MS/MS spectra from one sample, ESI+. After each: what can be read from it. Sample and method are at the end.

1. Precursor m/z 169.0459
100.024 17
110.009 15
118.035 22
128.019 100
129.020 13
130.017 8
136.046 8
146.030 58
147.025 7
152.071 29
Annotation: Reads as magnesium adduct ion (MgC5H9N2O3+). A better scan would help confirm this. RT 0.2 min.

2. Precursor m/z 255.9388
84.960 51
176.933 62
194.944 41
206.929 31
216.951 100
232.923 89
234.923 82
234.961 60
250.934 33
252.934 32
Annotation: Likely inorganic or metal-containing ion. RT 0.2 min.

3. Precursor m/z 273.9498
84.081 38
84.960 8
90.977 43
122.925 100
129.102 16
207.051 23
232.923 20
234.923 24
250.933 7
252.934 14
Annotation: Likely inorganic or metal-containing ion. A better scan would help confirm this. RT 0.2 min.

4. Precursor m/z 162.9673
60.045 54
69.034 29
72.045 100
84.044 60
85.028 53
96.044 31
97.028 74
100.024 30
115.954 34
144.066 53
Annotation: Likely inorganic or metal-containing ion. A better scan would help confirm this. RT 0.2 min.

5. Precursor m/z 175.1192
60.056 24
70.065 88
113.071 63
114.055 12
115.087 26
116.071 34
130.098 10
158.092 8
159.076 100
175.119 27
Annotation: Likely Arginine, NC(N)=NCCCC(N)C(=O)O (C6H14N4O2, [M+H]+). Likely class: Carboxylic acids and derivatives. RT 0.2 min.
Structure candidates for C6H14N4O2 [M+H]+, most likely first: Arginine, NC(N)=NCCCC(N)C(=O)O: 88%; not listed: 12%
Annotated peaks: 70.065 = C4H8N+; 113.071 = C5H9N2O+; 114.055 = C5H8NO2+; 115.087 = C5H11N2O+; 116.071 = C5H10NO2+; 130.098 = C5H12N3O+; 158.092 = C6H12N3O2+; 175.119 = C6H15N4O2+ (precursor)

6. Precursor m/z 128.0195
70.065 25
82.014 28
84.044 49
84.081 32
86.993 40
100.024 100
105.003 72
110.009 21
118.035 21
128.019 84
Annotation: Reads as magnesium adduct ion (MgC3H6NO3+). RT 0.2 min.

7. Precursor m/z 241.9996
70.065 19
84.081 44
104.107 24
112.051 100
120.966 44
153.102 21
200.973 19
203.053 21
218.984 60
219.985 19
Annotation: Likely inorganic or metal-containing ion. A better scan would help confirm this. RT 0.3 min.

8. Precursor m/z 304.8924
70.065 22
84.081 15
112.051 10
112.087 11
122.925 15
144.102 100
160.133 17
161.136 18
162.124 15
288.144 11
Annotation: By mass alone: 84.081 C5H10N+, 70.065 C4H8N+. Commonly read as 70.065 (proline immonium), though other structures fit. No formula scored well. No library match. RT 0.3 min.

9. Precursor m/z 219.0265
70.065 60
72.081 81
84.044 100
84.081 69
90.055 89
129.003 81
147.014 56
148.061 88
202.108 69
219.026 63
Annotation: By mass alone: 90.055 C3H8NO2+, 84.044 C4H6NO+, 70.065 C4H8N+. Commonly read as 84.044 (glutamate or glutamine fragment), 70.065 (proline immonium), though other structures fit. No formula scored well. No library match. RT 0.3 min.

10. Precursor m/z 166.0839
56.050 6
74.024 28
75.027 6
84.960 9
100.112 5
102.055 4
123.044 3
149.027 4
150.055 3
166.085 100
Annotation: Likely formula C7H13NO2 ([M+Na]+, ion C7H13NNaO2+). Another ion of the same compound would help confirm this. RT 0.3 min.
Annotated peaks: 56.050 = C3H6N+; 74.024 = C2H4NO2+; 102.055 = C4H8NO2+; 166.085 = C7H13NNaO2+ (precursor)

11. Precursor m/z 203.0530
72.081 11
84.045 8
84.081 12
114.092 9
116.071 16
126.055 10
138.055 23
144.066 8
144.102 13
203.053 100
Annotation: By mass alone: 138.055 C7H8NO2+, 126.055 C6H8NO2+, 84.045 C4H6NO+. Commonly read as 84.045 (glutamate or glutamine fragment), though other structures fit. No formula scored well. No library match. RT 0.3 min.

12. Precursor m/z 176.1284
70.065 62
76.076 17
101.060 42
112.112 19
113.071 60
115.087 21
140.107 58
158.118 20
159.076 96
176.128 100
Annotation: Likely formula C8H17NO3 ([M+H]+, ion C8H18NO3+). RT 0.3 min.
Structure candidates for C8H17NO3 [M+H]+, most likely first: 5-(2-hydroxypropylamino)pentanoic acid, CC(O)CNCCCCC(=O)O: 24%; 5-(3-hydroxypropylamino)pentanoic acid, O=C(O)CCCCNCCCO: 4%; not listed: 72%
Annotated peaks: 70.065 = C4H8N+; 76.076 = C3H10NO+; 101.060 = C5H9O2+; 112.112 = C7H14N+; 140.107 = C8H14NO+; 158.118 = C8H16NO2+; 176.128 = C8H18NO3+ (precursor)

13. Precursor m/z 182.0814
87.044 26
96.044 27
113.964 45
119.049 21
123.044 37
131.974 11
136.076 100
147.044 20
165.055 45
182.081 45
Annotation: Tentatively Tyrosine, NC(Cc1ccc(O)cc1)C(=O)O (C9H11NO3, [M+H]+). RT 0.3 min.
Structure candidates for C9H11NO3 [M+H]+, most likely first: Tyrosine, NC(Cc1ccc(O)cc1)C(=O)O: 68%; not listed: 32%
Annotated peaks: 87.044 = C4H7O2+; 96.044 = C5H6NO+; 119.049 = C8H7O+; 123.044 = C7H7O2+; 136.076 = C8H10NO+; 147.044 = C9H7O2+; 165.055 = C9H9O3+; 182.081 = C9H12NO3+ (precursor)

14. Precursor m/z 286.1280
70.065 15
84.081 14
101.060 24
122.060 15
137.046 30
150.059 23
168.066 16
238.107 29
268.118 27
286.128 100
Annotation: Precursor loses H2O to 268.118. By mass alone: 168.066 C8H10NO3+, 137.046 C5H5N4O+, 122.060 C7H8NO+, 101.060 C5H9O2+, 84.081 C5H10N+, 70.065 C4H8N+. Commonly read as 84.081 (lysine or pipecolate immonium), 70.065 (proline immonium), though other structures fit. No formula scored well. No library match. RT 0.3 min.

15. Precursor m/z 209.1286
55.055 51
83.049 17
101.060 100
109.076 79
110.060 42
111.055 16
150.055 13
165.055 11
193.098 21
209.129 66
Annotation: Best ion formula, uncertain: C11H17N2O2+. RT 0.4 min.
Annotated peaks: 55.055 = C4H7+; 83.049 = C5H7O+; 101.060 = C5H9O2+; 109.076 = C6H9N2+; 110.060 = C6H8NO+; 111.055 = C5H7N2O+; 150.055 = C8H8NO2+; 193.098 = C10H13N2O2+; 209.129 = C11H17N2O2+ (precursor)
